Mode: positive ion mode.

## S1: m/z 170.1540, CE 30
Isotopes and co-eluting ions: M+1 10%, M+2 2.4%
70.0660|7 [C4H8N+];
71.0862|4 [C5H11+ loss of C5H9NO];
72.0452|11 [C3H6NO+ loss of C7H14];
72.0817|6 [C4H10N+ loss of C6H10O];
83.0862|21 [C6H11+ loss of C4H9NO];
84.0813|8 [C5H10N+ loss of C5H10O];
86.0971|9 [C5H12N+ loss of C5H8O];
89.0715|16;
110.0969|18 [C7H12N+ loss of C3H8O];
111.0921|43;
112.1124|9 [C7H14N+ loss of C3H6O];
123.1170|55 [C9H15+ loss of CH5NO];
124.1205|5;
128.1070|4 [C7H14NO+ loss of C3H6];
128.9534|5;
141.1273|58 [C9H17O+ loss of CH3N];
142.1311|5;
170.1538|100 [C10H20NO+ precursor]
-> C10H20NO+; most likely C10H19NO as [M+H]+. No structure assigned. tR 870 s.

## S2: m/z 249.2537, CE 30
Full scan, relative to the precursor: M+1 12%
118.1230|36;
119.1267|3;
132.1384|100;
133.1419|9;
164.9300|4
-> By mass alone: 132.1384 C7H18NO+, 118.1230 C6H16NO+. No confident formula. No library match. tR 870 s.

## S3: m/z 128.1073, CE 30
56.0504|22 [C3H6N+ loss of C4H8O];
58.0660|100 [C3H8N+ loss of C4H6O];
59.0694|4;
70.0659|29 [C4H8N+ loss of C3H6O];
72.0815|5 [C4H10N+ loss of C3H4O];
84.0814|5 [C5H10N+ loss of C2H4O];
86.0971|4 [C5H12N+ loss of C2H2O];
88.0762|6 [C4H10NO+ loss of C3H4];
88.1127|69;
89.1158|4;
99.0810|8 [C6H11O+ loss of CH3N];
110.0968|6 [C7H12N+ loss of H2O];
125.1074|5;
128.1071|7 [C7H14NO+ precursor]
-> C7H14NO+; most likely C7H13NO as [M+H]+. No structure assigned. The spectrum may be mixed. tR 876 s.

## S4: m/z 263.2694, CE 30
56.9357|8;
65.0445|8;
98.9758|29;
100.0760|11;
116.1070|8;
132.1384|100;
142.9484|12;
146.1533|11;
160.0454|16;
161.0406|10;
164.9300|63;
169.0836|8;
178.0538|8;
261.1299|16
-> The ion is C14H35N2O2+. Another ion of the same compound would help confirm this. Much of the strong signal is not assigned to this ion. The spectrum may be mixed. tR 876 s.

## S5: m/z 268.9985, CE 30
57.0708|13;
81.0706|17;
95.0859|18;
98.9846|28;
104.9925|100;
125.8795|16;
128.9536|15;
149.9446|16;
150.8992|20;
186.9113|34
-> Likely salt cluster ion: C6H9O6Na4+. This scan alone may not settle the call. The spectrum may be mixed. tR 880 s.

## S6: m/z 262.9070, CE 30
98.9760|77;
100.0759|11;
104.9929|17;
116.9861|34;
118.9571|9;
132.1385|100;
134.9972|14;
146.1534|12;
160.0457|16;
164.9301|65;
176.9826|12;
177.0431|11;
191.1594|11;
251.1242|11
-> Losses from the precursor: H3PO4 to 164.9301. No confident formula. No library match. The spectrum may be mixed. tR 882 s.

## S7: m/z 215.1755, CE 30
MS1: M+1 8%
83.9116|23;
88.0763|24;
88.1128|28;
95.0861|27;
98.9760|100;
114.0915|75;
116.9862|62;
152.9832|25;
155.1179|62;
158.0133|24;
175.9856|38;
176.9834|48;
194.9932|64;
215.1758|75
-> Tentative composition C11H23N2O2+. This spectrum alone may not be enough to confirm it. Much of the strong signal is not assigned to this ion. tR 883 s.

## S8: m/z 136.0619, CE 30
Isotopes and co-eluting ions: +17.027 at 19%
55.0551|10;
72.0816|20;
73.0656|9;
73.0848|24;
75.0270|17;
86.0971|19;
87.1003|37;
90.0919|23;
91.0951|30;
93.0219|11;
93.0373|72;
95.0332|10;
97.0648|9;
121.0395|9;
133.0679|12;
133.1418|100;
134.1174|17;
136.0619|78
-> By mass alone: 73.0656 C4H9O+. No confident formula. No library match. tR 884 s.

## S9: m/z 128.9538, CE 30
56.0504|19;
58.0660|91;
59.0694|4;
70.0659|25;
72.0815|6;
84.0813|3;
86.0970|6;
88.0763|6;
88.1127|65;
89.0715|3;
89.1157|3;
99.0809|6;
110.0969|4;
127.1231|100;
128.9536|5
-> No confident formula. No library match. tR 885 s.

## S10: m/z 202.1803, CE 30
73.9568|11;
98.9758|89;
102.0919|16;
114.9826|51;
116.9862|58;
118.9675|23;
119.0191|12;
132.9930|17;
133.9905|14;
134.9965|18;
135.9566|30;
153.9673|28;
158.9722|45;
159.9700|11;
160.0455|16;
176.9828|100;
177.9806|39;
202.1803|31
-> By mass alone: 102.0919 C5H12NO+. No confident formula. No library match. The spectrum may be mixed. tR 886 s.

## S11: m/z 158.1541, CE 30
58.0660|38 [C3H8N+];
70.0659|38 [C4H8N+ loss of C5H12O];
71.0864|29 [C5H11+ loss of C4H9NO];
72.0815|25 [C4H10N+ loss of C5H10O];
84.0815|14 [C5H10N+ loss of C4H10O];
86.0972|16 [C5H12N+ loss of C4H8O];
96.0813|98 [C6H10N+ loss of C3H10O];
98.0969|17 [C6H12N+ loss of C3H8O];
98.9759|13;
98.9846|13;
100.1124|15 [C6H14N+ loss of C3H6O];
116.1070|10 [C6H14NO+ loss of C3H6];
118.1229|60 [C6H16NO+ loss of C3H4];
138.1277|16;
155.1542|100;
156.1384|54;
156.1577|25;
158.1540|28 [C9H20NO+ precursor]
-> C9H20NO+; most likely C9H19NO as [M+H]+. No structure assigned. The spectrum may be mixed. tR 887 s.

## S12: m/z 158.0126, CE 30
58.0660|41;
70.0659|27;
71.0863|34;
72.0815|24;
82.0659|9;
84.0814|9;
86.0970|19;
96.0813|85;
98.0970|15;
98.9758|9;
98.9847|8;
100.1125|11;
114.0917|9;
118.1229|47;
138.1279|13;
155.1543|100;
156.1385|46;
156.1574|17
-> No confident formula. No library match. The spectrum may be mixed. tR 889 s.

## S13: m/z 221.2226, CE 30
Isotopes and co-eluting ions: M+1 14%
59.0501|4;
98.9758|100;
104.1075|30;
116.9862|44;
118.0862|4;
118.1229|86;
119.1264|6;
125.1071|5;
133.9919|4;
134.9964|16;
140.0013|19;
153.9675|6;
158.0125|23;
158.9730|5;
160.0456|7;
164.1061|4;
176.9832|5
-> By mass alone: 118.1229 C6H16NO+, 104.1075 C5H14NO+. Commonly read as 104.1075 (choline), though other structures fit. No confident formula. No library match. tR 890 s.

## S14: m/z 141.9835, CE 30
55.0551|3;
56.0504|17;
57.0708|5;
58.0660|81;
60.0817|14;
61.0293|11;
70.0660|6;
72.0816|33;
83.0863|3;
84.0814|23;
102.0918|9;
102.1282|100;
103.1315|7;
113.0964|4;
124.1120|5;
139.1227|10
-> No confident formula. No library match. The spectrum may be mixed. tR 890 s.

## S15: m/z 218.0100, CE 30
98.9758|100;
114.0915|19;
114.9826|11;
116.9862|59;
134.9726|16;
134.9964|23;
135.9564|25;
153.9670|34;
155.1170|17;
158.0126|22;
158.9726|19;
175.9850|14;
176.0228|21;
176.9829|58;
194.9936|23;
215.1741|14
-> Reads as inorganic or metal-containing ion. The spectrum may be mixed. tR 890 s.

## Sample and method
Sample origin: Homo sapiens
Mass spectrometer: Thermo Q Exactive Orbitrap
Material: cultured cells
Strain: mobilized peripheral blood CD34+ cells
Sample: chromatography: Reversed phase; ACQUITY UPLC HSS T3 (150 x 2.1mm,1.8um); group: mPB-CD34+
Dataset: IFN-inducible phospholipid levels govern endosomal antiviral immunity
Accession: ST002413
